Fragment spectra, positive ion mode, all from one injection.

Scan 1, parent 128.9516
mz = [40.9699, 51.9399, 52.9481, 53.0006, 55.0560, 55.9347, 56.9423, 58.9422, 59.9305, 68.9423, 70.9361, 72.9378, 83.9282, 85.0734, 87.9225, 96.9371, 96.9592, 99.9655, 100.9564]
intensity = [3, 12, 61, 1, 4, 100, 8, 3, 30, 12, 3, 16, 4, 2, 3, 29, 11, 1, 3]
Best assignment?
Reads as inorganic or metal-containing ion. Estimated probability 0.80.

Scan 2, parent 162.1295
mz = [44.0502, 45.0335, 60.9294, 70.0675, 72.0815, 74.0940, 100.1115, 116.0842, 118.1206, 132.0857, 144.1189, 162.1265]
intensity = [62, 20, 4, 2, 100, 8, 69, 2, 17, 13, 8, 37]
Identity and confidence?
Small ions: 100.1115 C6H14N+, 44.0502 C2H6N+. Formula: undetermined. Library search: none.

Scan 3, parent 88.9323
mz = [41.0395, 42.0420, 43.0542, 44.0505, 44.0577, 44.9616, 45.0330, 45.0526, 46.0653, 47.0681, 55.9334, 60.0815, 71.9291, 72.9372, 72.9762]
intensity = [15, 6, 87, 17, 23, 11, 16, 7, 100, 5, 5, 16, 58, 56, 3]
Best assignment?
Probably not a sample metabolite as such: iron adduct ion, FeHO2+. Estimated probability 0.97.

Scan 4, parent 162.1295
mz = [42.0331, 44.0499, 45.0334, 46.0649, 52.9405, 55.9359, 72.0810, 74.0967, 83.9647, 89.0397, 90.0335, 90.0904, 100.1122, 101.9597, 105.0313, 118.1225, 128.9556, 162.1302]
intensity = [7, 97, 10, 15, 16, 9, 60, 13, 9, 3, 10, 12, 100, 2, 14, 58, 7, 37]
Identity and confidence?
Small ions: 100.1122 C6H14N+, 74.0967 C4H12N+, 72.0810 C4H10N+, 46.0649 C2H8N+, 44.0499 C2H6N+. Formula: undetermined. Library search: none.

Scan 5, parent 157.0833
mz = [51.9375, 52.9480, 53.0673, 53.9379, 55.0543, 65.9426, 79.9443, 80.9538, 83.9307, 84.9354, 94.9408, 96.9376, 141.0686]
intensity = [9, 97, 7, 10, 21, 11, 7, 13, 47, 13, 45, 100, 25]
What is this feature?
Reads as inorganic or metal-containing ion. Estimated probability 0.80.

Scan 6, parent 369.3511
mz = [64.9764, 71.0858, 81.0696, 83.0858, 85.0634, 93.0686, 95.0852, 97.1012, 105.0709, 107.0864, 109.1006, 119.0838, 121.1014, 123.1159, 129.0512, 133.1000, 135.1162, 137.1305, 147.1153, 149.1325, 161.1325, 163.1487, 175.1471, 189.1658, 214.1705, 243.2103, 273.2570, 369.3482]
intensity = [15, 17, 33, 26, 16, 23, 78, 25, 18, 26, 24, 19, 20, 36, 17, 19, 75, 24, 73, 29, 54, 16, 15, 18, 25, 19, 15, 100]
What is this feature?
Small ions: 161.1325 C12H17+, 149.1325 C11H17+, 135.1162 C10H15+, 123.1159 C9H15+, 121.1014 C9H13+, 109.1006 C8H13+, 97.1012 C7H13+, 95.0852 C7H11+, 83.0858 C6H11+, 81.0696 C6H9+, 71.0858 C5H11+. Formula: undetermined. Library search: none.

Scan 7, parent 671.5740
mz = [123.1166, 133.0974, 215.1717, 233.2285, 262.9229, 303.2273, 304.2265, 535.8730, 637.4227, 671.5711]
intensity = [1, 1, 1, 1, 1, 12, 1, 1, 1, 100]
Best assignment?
Small ions: 123.1166 C9H15+. Tentative formulas, best first: C42H75N2O4+ (score 0.08, explains 60%). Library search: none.

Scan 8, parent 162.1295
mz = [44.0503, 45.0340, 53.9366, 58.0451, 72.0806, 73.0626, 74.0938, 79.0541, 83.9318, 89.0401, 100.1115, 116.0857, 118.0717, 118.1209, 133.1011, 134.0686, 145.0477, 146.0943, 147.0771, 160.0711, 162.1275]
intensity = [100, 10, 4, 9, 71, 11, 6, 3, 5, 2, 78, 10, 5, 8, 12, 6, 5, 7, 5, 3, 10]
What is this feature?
Small ions: 133.1011 C10H13+, 100.1115 C6H14N+, 72.0806 C4H10N+. Formula: undetermined. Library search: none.

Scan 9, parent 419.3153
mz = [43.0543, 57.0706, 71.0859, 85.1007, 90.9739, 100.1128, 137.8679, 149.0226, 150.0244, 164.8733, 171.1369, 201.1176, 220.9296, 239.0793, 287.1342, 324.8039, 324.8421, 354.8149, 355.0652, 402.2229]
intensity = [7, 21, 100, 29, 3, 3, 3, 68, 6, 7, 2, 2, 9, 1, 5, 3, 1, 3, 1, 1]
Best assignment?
Tentative composition C26H43O4+. The call may need more than this one scan. Estimated probability 0.78.
Annotated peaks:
  149.0226: C8H5O3+
  85.1007: C6H13+
  71.0859: C5H11+
  57.0706: C4H9+
  43.0543: C3H7+

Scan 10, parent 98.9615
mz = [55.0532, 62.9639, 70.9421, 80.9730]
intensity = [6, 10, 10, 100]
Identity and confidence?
Reads as inorganic or metal-containing ion. Estimated probability 0.80.

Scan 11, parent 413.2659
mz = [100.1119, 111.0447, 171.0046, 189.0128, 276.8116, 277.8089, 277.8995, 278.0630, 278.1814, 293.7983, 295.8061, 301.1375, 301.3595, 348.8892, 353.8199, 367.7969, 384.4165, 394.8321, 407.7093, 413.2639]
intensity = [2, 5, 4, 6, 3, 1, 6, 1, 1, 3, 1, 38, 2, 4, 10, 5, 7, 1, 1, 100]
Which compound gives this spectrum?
Composition C24H38NaO4+; not identified further.

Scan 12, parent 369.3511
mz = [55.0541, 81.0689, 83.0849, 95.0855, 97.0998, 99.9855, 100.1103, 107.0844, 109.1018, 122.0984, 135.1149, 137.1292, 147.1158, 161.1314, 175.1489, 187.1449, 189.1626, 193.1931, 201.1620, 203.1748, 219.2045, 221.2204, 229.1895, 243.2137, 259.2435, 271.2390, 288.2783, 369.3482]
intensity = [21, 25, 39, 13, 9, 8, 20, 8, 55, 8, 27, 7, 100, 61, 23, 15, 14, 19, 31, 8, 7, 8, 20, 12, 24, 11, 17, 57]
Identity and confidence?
Small ions: 161.1314 C12H17+, 147.1158 C11H15+, 95.0855 C7H11+, 83.0849 C6H11+, 55.0541 C4H7+. Formula: undetermined. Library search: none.

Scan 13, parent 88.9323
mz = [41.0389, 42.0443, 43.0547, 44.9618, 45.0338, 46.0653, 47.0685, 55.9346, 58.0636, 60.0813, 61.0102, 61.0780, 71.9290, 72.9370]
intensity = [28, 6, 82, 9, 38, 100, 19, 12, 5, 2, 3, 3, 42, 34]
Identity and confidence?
Probably not a sample metabolite as such: iron adduct ion, FeHO2+. Estimated probability 0.97.

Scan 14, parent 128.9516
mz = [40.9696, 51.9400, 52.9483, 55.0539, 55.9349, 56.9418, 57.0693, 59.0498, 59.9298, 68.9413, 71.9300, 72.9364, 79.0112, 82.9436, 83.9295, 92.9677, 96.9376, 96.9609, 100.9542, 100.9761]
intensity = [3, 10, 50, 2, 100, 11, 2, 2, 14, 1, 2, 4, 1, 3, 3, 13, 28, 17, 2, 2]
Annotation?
Reads as inorganic or metal-containing ion. Estimated probability 0.80.

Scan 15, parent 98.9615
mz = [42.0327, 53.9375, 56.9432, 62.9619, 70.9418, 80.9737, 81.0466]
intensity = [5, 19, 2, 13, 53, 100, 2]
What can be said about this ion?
Reads as inorganic or metal-containing ion. Estimated probability 0.80.

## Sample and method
Species: Homo sapiens
Mass spectrometer: 6545 Q-TOF LC/MS
Project: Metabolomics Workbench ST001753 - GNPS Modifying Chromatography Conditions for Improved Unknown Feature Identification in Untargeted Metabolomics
Tags: GNPS
Repository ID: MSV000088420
